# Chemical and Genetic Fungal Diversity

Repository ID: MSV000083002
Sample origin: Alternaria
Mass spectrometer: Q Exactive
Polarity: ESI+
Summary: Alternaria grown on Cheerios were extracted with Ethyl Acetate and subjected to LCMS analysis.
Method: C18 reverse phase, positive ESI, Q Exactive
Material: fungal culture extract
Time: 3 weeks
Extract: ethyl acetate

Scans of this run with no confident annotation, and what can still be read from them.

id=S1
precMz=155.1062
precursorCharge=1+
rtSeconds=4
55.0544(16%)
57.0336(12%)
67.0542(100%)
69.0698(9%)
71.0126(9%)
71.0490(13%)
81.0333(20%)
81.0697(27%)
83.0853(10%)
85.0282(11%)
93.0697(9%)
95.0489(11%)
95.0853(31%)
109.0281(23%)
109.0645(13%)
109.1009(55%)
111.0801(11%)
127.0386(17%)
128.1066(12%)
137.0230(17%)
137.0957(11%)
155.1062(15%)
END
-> C9H15O2+; most likely C9H14O2 as [M+H]+. No structure assigned.
Peak formulas, by exact mass: 55.0544 = C4H7+; 57.0336 = C3H5O+; 67.0542 = C5H7+; 69.0698 = C5H9+; 71.0126 = C3H3O2+; 71.0490 = C4H7O+; 81.0333 = C5H5O+; 81.0697 = C6H9+; 83.0853 = C6H11+; 85.0282 = C4H5O2+; 93.0697 = C7H9+; 95.0489 = C6H7O+; 95.0853 = C7H11+; 109.0645 = C7H9O+; 109.1009 = C8H13+; 111.0801 = C7H11O+; 137.0957 = C9H13O+; 155.1062 = C9H15O2+ (precursor)

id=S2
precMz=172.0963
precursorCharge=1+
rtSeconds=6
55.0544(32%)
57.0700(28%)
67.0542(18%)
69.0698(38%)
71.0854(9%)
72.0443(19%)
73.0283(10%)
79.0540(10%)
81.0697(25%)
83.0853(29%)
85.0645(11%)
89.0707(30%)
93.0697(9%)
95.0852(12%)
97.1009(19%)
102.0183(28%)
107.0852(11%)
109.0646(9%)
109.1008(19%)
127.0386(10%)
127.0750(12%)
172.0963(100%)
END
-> C8H14NO3+; most likely C8H13NO3 as [M+H]+. No structure assigned.
Peak formulas, by exact mass: 55.0544 = C4H7+; 57.0700 = C4H9+; 67.0542 = C5H7+; 69.0698 = C5H9+; 71.0854 = C5H11+; 72.0443 = C3H6NO+; 73.0283 = C3H5O2+; 79.0540 = C6H7+; 81.0697 = C6H9+; 83.0853 = C6H11+; 85.0645 = C5H9O+; 93.0697 = C7H9+; 95.0852 = C7H11+; 97.1009 = C7H13+; 102.0183 = C3H4NO3+; 109.0646 = C7H9O+; 127.0386 = C6H7O3+; 127.0750 = C7H11O2+; 172.0963 = C8H14NO3+ (precursor)

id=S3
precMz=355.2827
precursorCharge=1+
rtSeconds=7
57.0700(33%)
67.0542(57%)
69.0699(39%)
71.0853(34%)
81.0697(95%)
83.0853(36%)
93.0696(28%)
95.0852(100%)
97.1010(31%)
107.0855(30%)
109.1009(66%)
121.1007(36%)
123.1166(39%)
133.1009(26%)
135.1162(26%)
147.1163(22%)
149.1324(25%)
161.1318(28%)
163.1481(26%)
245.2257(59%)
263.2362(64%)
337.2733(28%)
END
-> C21H39O4+; most likely C21H38O4 as [M+H]+. No structure assigned.
Peak formulas, by exact mass: 57.0700 = C4H9+; 67.0542 = C5H7+; 69.0699 = C5H9+; 71.0853 = C5H11+; 81.0697 = C6H9+; 83.0853 = C6H11+; 93.0696 = C7H9+; 95.0852 = C7H11+; 97.1010 = C7H13+; 107.0855 = C8H11+; 109.1009 = C8H13+; 121.1007 = C9H13+; 123.1166 = C9H15+; 133.1009 = C10H13+; 135.1162 = C10H15+; 147.1163 = C11H15+; 149.1324 = C11H17+; 161.1318 = C12H17+; 163.1481 = C12H19+; 245.2257 = C18H29+; 263.2362 = C18H31O+; 337.2733 = C21H37O3+

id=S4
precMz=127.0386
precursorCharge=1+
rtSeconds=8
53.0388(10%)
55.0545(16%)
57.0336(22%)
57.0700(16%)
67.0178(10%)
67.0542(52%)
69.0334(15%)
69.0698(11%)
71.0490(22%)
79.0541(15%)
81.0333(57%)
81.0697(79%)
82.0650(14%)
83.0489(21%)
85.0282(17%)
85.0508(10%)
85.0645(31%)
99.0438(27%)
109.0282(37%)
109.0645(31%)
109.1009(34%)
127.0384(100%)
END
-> The ion is C6H7O3+.
Peak formulas, by exact mass: 53.0388 = C4H5+; 55.0545 = C4H7+; 57.0336 = C3H5O+; 67.0178 = C4H3O+; 69.0334 = C4H5O+; 71.0490 = C4H7O+; 81.0333 = C5H5O+; 83.0489 = C5H7O+; 85.0282 = C4H5O2+; 99.0438 = C5H7O2+; 109.0282 = C6H5O2+; 127.0384 = C6H7O3+ (precursor)

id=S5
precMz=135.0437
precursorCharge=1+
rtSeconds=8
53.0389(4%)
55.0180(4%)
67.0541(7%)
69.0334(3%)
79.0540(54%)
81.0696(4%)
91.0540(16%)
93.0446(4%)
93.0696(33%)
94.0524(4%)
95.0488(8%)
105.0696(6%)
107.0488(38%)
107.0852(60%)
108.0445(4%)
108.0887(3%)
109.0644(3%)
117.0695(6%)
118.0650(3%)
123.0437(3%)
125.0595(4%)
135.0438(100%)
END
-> The ion is C8H7O2+.
Peak formulas, by exact mass: 53.0389 = C4H5+; 55.0180 = C3H3O+; 69.0334 = C4H5O+; 79.0540 = C6H7+; 91.0540 = C7H7+; 107.0488 = C7H7O+; 135.0438 = C8H7O2+ (precursor)

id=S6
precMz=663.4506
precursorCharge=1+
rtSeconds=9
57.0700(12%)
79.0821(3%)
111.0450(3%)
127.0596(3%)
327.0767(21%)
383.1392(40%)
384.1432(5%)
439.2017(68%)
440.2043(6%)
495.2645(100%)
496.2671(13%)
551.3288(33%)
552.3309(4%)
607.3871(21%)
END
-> [M+H]+ of C42H63O4P; probably Tris(2,4-di-tert-butylphenyl)phosphate, CC(C)(C)c1ccc(OP(=O)(Oc2ccc(C(C)(C)C)cc2C(C)(C)C)Oc2ccc(C(C)(C)C)cc2C(C)(C)C)c(C(C)(C)C)c1 or a near isomer. Likely class: Organic phosphoric acids and derivatives.
Peak formulas, by exact mass: 57.0700 = C4H9+; 327.0767 = C18H16O4P+; 383.1392 = C22H24O4P+; 439.2017 = C26H32O4P+; 495.2645 = C30H40O4P+; 551.3288 = C34H48O4P+
Ranked candidates for C42H63O4P [M+H]+: Tris(2,4-di-tert-butylphenyl)phosphate, CC(C)(C)c1ccc(OP(=O)(Oc2ccc(C(C)(C)C)cc2C(C)(C)C)Oc2ccc(C(C)(C)C)cc2C(C)(C)C)c(C(C)(C)C)c1 41%; none of these 59%

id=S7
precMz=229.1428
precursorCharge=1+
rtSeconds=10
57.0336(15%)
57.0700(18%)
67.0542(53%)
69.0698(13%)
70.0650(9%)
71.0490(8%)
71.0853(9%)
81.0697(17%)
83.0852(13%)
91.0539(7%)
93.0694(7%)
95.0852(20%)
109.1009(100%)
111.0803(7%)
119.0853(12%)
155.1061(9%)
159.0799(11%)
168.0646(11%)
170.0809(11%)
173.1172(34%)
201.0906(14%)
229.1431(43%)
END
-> C12H21O4+; most likely C12H20O4 as [M+H]+. No structure assigned. A better scan would help confirm this.
Peak formulas, by exact mass: 57.0336 = C3H5O+; 57.0700 = C4H9+; 67.0542 = C5H7+; 69.0698 = C5H9+; 71.0490 = C4H7O+; 71.0853 = C5H11+; 81.0697 = C6H9+; 83.0852 = C6H11+; 91.0539 = C7H7+; 93.0694 = C7H9+; 95.0852 = C7H11+; 109.1009 = C8H13+; 111.0803 = C7H11O+; 119.0853 = C9H11+; 155.1061 = C9H15O2+; 159.0799 = C11H11O+; 173.1172 = C9H17O3+; 229.1431 = C12H21O4+ (precursor)

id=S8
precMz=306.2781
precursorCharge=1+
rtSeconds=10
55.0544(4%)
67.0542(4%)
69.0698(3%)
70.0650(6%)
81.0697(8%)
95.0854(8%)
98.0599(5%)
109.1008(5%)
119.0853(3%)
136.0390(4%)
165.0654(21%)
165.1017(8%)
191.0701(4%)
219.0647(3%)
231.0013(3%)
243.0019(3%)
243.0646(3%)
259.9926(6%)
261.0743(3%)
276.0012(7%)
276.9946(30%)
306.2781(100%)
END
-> Ion formula probably C20H36NO+.

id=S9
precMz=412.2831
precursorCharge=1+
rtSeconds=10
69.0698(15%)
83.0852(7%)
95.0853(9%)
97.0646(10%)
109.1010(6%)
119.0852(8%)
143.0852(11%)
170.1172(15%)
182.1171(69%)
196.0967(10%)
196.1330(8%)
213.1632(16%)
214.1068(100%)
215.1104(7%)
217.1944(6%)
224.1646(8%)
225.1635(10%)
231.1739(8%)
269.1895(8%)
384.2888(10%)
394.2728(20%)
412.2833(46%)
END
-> The ion is C26H38NO3+. Likely class: Prenol lipids.
Peak formulas, by exact mass: 69.0698 = C5H9+; 83.0852 = C6H11+; 95.0853 = C7H11+; 97.0646 = C6H9O+; 109.1010 = C8H13+; 119.0852 = C9H11+; 143.0852 = C11H11+; 170.1172 = C9H16NO2+; 182.1171 = C10H16NO2+; 196.0967 = C10H14NO3+; 196.1330 = C11H18NO2+; 213.1632 = C16H21+; 217.1944 = C16H25+; 224.1646 = C13H22NO2+; 225.1635 = C17H21+; 231.1739 = C16H23O+; 269.1895 = C19H25O+; 384.2888 = C25H38NO2+; 394.2728 = C26H36NO2+; 412.2833 = C26H38NO3+ (precursor)

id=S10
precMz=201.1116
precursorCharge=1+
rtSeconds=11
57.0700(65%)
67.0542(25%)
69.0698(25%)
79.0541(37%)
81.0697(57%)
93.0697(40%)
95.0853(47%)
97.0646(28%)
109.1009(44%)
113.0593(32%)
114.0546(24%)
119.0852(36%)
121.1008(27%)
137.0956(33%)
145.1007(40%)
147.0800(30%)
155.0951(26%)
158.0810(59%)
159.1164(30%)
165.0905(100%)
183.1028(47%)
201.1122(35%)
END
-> C10H17O4+; most likely C10H16O4 as [M+H]+. No structure assigned.
Peak formulas, by exact mass: 57.0700 = C4H9+; 67.0542 = C5H7+; 69.0698 = C5H9+; 79.0541 = C6H7+; 81.0697 = C6H9+; 93.0697 = C7H9+; 95.0853 = C7H11+; 97.0646 = C6H9O+; 109.1009 = C8H13+; 113.0593 = C6H9O2+; 119.0852 = C9H11+; 121.1008 = C9H13+; 137.0956 = C9H13O+; 147.0800 = C10H11O+; 165.0905 = C10H13O2+; 201.1122 = C10H17O4+ (precursor)

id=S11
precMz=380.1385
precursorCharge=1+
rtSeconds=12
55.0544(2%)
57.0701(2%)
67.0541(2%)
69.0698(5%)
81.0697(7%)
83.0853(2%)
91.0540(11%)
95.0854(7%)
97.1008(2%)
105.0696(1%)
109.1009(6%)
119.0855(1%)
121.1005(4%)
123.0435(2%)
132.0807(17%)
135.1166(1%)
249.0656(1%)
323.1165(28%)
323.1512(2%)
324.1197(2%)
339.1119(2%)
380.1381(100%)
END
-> [M+H]+ of C24H17N3O2, probably Benzomalvin B, CN1C(=O)c2ccccc2-n2c(nc3ccccc3c2=O)C1=Cc1ccccc1. Likely class: Pyrimidodiazepines.
Peak formulas, by exact mass: 55.0544 = C4H7+; 67.0541 = C5H7+; 81.0697 = C6H9+; 91.0540 = C7H7+ benzyl/tropylium; 105.0696 = C8H9+; 123.0435 = C7H7O2+; 132.0807 = C9H10N+; 249.0656 = C15H9N2O2+; 323.1165 = C22H15N2O+; 339.1119 = C22H15N2O2+; 380.1381 = C24H18N3O2+ (precursor)
Ranked candidates for C24H17N3O2 [M+H]+: Benzomalvin B, CN1C(=O)c2ccccc2-n2c(nc3ccccc3c2=O)C1=Cc1ccccc1 82%; none of these 18%

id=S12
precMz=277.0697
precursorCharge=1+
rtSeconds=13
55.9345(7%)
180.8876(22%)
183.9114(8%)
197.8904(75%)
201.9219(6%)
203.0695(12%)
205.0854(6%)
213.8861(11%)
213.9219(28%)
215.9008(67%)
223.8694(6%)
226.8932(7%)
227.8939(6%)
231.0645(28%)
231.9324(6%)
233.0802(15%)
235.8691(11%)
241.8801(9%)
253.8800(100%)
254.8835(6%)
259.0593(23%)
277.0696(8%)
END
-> Ion formula probably C14H13O6+. Some main peaks are unassigned, so the spectrum may be mixed.

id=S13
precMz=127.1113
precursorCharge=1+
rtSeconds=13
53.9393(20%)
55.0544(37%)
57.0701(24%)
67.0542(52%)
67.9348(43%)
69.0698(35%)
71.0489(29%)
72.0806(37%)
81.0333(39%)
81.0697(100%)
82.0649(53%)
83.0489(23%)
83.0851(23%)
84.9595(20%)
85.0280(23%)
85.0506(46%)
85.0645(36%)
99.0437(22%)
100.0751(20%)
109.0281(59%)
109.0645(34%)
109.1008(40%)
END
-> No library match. Formula: undetermined. Neutral losses: H2O to 109.1008, C3H6 to 85.0645, C2H6O to 81.0697, C4H8 to 71.0489. Small ions: 109.1008 C8H13+, 85.0645 C5H9O+, 83.0851 C6H11+, 83.0489 C5H7O+, 82.0649 C5H8N+, 81.0697 C6H9+, 72.0806 C4H10N+, 71.0489 C4H7O+, 69.0698 C5H9+, 67.0542 C5H7+, 57.0701 C4H9+, 55.0544 C4H7+.

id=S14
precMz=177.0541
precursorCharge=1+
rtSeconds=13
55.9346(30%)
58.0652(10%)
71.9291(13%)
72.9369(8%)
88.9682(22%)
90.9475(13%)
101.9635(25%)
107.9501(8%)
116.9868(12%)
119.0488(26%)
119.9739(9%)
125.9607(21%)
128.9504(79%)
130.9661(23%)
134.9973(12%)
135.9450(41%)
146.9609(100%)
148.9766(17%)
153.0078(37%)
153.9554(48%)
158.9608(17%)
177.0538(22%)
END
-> The ion is C10H9O3+. A better scan would help confirm this. Some main peaks are unassigned, so the spectrum may be mixed.

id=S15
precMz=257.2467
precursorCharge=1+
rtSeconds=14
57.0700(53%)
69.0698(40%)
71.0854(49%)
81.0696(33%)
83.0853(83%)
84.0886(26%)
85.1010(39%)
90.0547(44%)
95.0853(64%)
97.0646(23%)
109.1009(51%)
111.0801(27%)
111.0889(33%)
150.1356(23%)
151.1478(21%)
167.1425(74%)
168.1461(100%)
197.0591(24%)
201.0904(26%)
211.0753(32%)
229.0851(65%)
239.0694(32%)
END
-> The ion is C16H33O2+.

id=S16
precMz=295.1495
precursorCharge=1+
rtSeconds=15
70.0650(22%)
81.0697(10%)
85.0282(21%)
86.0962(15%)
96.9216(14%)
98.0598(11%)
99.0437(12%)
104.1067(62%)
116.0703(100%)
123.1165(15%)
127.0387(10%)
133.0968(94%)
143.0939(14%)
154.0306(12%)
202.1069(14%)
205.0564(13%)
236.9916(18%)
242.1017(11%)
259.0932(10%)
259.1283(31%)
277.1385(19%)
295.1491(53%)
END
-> C11H23N2O7+; most likely C11H22N2O7 as [M+H]+. No structure assigned.
Peak formulas, by exact mass: 70.0650 = C4H8N+; 81.0697 = C6H9+; 85.0282 = C4H5O2+; 86.0962 = C5H12N+; 98.0598 = C5H8NO+; 99.0437 = C5H7O2+; 104.1067 = C5H14NO+; 116.0703 = C5H10NO2+; 123.1165 = C9H15+; 127.0387 = C6H7O3+; 133.0968 = C5H13N2O2+; 202.1069 = C9H16NO4+; 242.1017 = C11H16NO5+; 259.1283 = C11H19N2O5+; 277.1385 = C11H21N2O6+; 295.1491 = C11H23N2O7+ (precursor)

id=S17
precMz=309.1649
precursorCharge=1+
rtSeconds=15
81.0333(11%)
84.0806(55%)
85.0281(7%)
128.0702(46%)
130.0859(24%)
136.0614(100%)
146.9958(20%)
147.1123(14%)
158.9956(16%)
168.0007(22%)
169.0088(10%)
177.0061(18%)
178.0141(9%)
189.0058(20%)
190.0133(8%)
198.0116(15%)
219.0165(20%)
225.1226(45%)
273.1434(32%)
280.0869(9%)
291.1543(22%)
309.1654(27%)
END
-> The ion is C12H25N2O7+. Likely class: Carboxylic acids and derivatives.
Peak formulas, by exact mass: 81.0333 = C5H5O+; 84.0806 = C5H10N+; 85.0281 = C4H5O2+; 128.0702 = C6H10NO2+; 130.0859 = C6H12NO2+; 147.1123 = C6H15N2O2+; 169.0088 = C2H5N2O7+; 225.1226 = C11H17N2O3+; 273.1434 = C12H21N2O5+; 291.1543 = C12H23N2O6+; 309.1654 = C12H25N2O7+ (precursor)

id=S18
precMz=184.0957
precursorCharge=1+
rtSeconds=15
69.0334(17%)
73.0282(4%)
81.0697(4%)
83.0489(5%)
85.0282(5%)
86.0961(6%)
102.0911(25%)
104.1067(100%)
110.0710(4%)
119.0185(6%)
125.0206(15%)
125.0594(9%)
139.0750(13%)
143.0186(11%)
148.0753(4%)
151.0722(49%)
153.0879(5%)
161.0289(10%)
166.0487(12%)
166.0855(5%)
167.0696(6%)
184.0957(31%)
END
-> Ion formula probably C9H14NO3+.

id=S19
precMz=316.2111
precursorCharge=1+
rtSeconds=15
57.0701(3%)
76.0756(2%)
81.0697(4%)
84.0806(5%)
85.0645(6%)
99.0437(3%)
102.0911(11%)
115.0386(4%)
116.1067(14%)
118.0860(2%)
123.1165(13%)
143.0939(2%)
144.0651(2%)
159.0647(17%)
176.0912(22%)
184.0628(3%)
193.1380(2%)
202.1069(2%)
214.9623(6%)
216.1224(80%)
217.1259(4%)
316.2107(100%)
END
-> [M+H]+ of C16H29NO5; best candidate, uncertain: COC(=O)CCC(=O)OCCN1C(C)(C)CC(O)CC1(C)C.
Peak formulas, by exact mass: 81.0697 = C6H9+; 84.0806 = C5H10N+; 85.0645 = C5H9O+; 102.0911 = C5H12NO+; 115.0386 = C5H7O3+; 116.1067 = C6H14NO+; 123.1165 = C9H15+; 159.0647 = C7H11O4+; 176.0912 = C7H14NO4+; 216.1224 = C10H18NO4+; 316.2107 = C16H30NO5+ (precursor)
Ranked candidates for C16H29NO5 [M+H]+: COC(=O)CCC(=O)OCCN1C(C)(C)CC(O)CC1(C)C 63%; C=C(CC(=O)OC)OOCCN1C(C)(C)CC(O)CC1(C)C 6%; COC(=O)CCC(=O)OCCN1C(C)(C)CCC(O)C1(C)C 3%; none of these 28%

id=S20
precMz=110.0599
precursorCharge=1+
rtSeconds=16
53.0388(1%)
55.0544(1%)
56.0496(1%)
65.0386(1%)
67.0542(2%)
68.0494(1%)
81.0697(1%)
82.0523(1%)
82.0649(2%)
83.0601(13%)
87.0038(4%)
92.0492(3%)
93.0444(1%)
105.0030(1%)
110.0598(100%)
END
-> The ion is C6H8NO+.

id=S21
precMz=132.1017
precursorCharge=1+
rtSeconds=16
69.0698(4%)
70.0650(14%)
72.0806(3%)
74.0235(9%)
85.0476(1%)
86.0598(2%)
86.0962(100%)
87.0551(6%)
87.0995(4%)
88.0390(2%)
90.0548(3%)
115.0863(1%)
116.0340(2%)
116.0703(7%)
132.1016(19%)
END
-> Tentatively Leucine, CC(C)CC(N)C(=O)O or a related isomer (C6H13NO2, [M+H]+). Likely class: Carboxylic acids and derivatives.
Peak formulas, by exact mass: 69.0698 = C5H9+; 70.0650 = C4H8N+; 74.0235 = C2H4NO2+; 86.0962 = C5H12N+; 116.0703 = C5H10NO2+; 132.1016 = C6H14NO2+ (precursor)
Ranked candidates for C6H13NO2 [M+H]+: Leucine, CC(C)CC(N)C(=O)O 68%; Isoleucine, CCC(C)C(N)C(=O)O 3%; none of these 29%

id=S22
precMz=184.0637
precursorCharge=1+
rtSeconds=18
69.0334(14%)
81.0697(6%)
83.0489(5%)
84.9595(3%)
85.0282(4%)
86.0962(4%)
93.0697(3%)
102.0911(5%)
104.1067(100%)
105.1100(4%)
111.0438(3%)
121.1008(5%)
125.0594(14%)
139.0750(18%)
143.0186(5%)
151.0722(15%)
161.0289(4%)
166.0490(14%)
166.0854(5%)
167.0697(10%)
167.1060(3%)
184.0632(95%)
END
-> [M+H]+ of C5H13NO4S; best candidate, uncertain: choline sulfate, C[N+](C)(C)CCOS(=O)(=O)[O-]. Likely class: Organic sulfuric acids and derivatives. A better scan would help confirm this.
Peak formulas, by exact mass: 69.0334 = C4H5O+; 83.0489 = C5H7O+; 85.0282 = C4H5O2+; 86.0962 = C5H12N+; 102.0911 = C5H12NO+; 104.1067 = C5H14NO+; 184.0632 = C5H14NO4S+ (precursor)
Ranked candidates for C5H13NO4S [M+H]+: choline sulfate, C[N+](C)(C)CCOS(=O)(=O)[O-] 66%; none of these 34%
